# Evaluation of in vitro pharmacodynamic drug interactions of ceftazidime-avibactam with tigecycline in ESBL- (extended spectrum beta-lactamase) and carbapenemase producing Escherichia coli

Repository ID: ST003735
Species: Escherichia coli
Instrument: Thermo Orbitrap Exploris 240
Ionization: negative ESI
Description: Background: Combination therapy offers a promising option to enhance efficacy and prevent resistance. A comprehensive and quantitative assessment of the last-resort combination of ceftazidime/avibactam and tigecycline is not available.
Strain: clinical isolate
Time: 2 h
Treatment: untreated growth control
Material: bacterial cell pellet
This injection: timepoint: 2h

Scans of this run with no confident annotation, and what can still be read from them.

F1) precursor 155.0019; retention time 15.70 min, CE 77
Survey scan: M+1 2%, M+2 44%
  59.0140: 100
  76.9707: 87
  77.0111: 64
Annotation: Best ion formula, uncertain: C3H7O5S-. Confidence 0.86.
Fragment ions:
  76.9707 = CHO2S- loss of C2H6O3
  59.0140 = C2H3O2- loss of CH4O3S
Candidates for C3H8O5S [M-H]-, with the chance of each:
  methyl 1,2-dihydroxyethanesulfonate, COS(=O)(=O)C(O)CO: 0.07
  methyl 2,2-dihydroxyethanesulfonate, COS(=O)(=O)CC(O)O: 0.04
  none of these: 0.89

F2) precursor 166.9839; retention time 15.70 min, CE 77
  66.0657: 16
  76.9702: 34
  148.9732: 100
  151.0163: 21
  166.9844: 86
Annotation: Best ion formula, uncertain: C4H7O3S2-. This scan alone may not settle the call. Confidence 0.86.
Fragment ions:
  166.9844 = C4H7O3S2- precursor
  148.9732 = C4H5O2S2- loss of H2O
  76.9702 = CHO2S- loss of C3H6OS
Candidates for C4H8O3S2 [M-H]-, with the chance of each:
  2,3-bis(sulfanyl)oxolane-2,4-diol, OC1COC(O)(S)C1S: 0.06
  CSS(=O)(=O)C=CCO (in silico): 0.04
  none of these: 0.90

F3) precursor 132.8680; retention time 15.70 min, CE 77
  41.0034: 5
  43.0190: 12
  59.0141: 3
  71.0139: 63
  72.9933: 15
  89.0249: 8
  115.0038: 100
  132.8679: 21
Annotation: No confident match or formula. The spectrum may be mixed.

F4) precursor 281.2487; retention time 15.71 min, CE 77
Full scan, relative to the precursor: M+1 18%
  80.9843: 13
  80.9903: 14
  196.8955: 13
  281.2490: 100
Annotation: Ion formula C18H33O2-; adduct and structure open.

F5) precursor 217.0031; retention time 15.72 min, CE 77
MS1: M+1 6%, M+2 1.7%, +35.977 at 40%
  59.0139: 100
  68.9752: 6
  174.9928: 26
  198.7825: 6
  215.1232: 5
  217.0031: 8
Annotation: Neutral losses: C2H2O to 174.9928. Formula candidates: C4H11O6P2-, score 0.17.

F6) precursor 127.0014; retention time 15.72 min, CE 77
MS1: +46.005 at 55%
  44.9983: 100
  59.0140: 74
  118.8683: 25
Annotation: Reads as salt cluster ion (C3H4O4Na-). This scan alone may not settle the call. Confidence 0.94.

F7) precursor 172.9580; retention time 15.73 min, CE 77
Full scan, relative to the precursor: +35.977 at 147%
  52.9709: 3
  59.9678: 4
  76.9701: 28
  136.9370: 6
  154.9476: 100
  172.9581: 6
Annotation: Best ion formula, uncertain: C2H5O5S2-. This ion alone may not settle the call. Confidence 0.73.
Fragment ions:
  172.9581 = C2H5O5S2- precursor
  154.9476 = C2H3O4S2- loss of H2O
  136.9370 = C2HO3S2- loss of 2 H2O
  76.9701 = CHO2S- loss of CH4O3S

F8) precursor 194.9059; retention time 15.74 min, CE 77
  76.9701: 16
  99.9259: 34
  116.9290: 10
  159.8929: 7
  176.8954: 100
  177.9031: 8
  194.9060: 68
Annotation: Reads as inorganic or metal-containing ion. Confidence 0.80.

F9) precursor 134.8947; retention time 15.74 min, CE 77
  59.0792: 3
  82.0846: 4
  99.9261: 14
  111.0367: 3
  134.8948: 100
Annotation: Reads as inorganic or metal-containing ion. This scan alone may not settle the call. Confidence 0.78.

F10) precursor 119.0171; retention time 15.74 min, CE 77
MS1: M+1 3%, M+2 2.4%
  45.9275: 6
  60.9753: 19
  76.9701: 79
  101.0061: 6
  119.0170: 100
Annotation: Best ion formula, uncertain: C4H7O2S-. Likely class: Sulfonyls. Confidence 0.51.
Fragment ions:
  119.0170 = C4H7O2S- precursor
  101.0061 = C4H5OS- loss of H2O
  76.9701 = CHO2S- loss of C3H6
  60.9753 = CHOS- loss of C3H6O

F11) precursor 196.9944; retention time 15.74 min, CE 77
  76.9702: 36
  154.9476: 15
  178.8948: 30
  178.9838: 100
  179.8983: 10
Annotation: Reads as inorganic or metal-containing ion. Confidence 0.80.

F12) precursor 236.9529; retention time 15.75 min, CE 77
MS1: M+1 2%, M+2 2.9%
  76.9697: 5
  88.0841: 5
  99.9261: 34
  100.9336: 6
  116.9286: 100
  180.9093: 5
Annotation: Reads as inorganic or metal-containing ion. This scan alone may not settle the call. Confidence 0.78.

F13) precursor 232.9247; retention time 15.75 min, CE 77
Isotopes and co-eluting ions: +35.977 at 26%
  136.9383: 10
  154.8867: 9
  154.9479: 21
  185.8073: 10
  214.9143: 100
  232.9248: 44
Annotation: Reads as inorganic or metal-containing ion. Confidence 0.65.

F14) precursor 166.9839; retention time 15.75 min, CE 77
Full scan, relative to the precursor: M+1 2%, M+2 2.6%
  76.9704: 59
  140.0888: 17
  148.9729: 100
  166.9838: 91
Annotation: Best ion formula, uncertain: C4H7O3S2-. This scan alone may not settle the call. Confidence 0.86.
Fragment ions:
  166.9838 = C4H7O3S2- precursor
  148.9729 = C4H5O2S2- loss of H2O
  76.9704 = CHO2S- loss of C3H6OS
Candidates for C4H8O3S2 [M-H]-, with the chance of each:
  2,3-bis(sulfanyl)oxolane-2,4-diol, OC1COC(O)(S)C1S: 0.06
  CSS(=O)(=O)C=CCO (in silico): 0.04
  none of these: 0.90

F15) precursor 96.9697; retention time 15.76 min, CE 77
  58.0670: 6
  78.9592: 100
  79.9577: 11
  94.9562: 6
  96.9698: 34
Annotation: Best ion formula, uncertain: CH2ClO3-. This scan alone may not settle the call. Confidence 0.90.
Fragment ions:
  96.9698 = CH2ClO3- precursor
  78.9592 = CClO2- loss of H2O
Candidates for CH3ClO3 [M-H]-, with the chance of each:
  chloromethanetriol, OC(O)(O)Cl: 0.22
  none of these: 0.78

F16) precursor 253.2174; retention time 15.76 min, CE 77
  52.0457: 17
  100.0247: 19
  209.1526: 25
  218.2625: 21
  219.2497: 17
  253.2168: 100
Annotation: C16H29O2-; most likely C16H30O2 as [M-H]-. No structure assigned. The spectrum may be mixed.

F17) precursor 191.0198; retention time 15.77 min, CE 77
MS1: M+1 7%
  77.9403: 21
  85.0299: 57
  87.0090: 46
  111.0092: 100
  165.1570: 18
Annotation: Tentatively Citric acid, O=C(O)CC(O)(CC(=O)O)C(=O)O or a related isomer (C6H8O7, [M-H]-). Confidence 0.63.
Fragment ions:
  111.0092 = C5H3O3- loss of CH4O4
  87.0090 = C3H3O3- loss of C3H4O4
  85.0299 = C4H5O2- loss of C2H2O5
Candidates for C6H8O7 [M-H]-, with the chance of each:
  Citric acid, O=C(O)CC(O)(CC(=O)O)C(=O)O: 0.48
  2-(dioxiran-3-ylmethyl)-2-hydroxybutanedioic acid, O=C(O)CC(O)(CC1OO1)C(=O)O: 0.10
  Glucaro-1,4-lactone, O=C1OC(C(O)C(=O)O)C(O)C1O: 0.03
  none of these: 0.39

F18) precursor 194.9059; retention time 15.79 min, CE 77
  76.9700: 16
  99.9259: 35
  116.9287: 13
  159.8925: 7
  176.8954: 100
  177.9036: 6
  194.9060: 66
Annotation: Reads as inorganic or metal-containing ion. Confidence 0.80.

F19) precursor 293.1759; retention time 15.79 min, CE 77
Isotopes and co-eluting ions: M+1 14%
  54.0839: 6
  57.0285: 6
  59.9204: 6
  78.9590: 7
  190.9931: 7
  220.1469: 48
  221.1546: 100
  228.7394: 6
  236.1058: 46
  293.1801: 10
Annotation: Formula candidates: C17H25O4-, score 0.89.

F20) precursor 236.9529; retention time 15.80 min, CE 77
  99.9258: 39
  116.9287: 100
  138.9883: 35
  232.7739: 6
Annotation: Reads as inorganic or metal-containing ion. Confidence 0.80.

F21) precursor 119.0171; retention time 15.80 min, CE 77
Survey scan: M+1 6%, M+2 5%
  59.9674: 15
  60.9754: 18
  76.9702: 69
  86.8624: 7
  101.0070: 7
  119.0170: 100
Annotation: Best ion formula, uncertain: C4H7O2S-. Likely class: Sulfonyls. Confidence 0.51.
Fragment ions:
  119.0170 = C4H7O2S- precursor
  101.0070 = C4H5OS- loss of H2O
  76.9702 = CHO2S- loss of C3H6
  60.9754 = CHOS- loss of C3H6O

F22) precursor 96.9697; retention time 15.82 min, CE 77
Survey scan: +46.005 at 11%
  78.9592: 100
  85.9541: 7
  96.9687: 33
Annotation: Best ion formula, uncertain: CH2ClO3-. This scan alone may not settle the call. Confidence 0.88.
Fragment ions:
  78.9592 = CClO2- loss of H2O
Candidates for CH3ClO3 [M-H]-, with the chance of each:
  chloromethanetriol, OC(O)(O)Cl: 0.22
  none of these: 0.78
